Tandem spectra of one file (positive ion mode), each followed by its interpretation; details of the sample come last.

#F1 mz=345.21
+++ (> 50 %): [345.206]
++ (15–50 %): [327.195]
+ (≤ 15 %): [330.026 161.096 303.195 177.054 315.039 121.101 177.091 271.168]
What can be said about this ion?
No confident formula. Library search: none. It comes off at 248 s.

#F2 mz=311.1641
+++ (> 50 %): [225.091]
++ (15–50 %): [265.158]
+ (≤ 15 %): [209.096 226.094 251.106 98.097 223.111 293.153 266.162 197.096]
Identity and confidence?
Low-mass fragments fit 98.097 C6H12N+. No confident formula. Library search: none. It comes off at 249 s.

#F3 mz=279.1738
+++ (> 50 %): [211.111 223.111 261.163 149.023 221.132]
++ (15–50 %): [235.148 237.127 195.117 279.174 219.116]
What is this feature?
No confident formula. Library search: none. It comes off at 250 s.

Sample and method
Source: Euphorbiaceae
Instrument: Q-Exactive Plus
Preparation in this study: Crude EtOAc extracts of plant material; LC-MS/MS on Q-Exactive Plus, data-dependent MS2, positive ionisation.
Method: Q-Exactive Plus, ddMS2, positive mode
Material: plant crude extract
Extract: ethyl acetate
Setting: New Caledonia
Dataset: New Caledonian Euphorbiaceae part2
MassIVE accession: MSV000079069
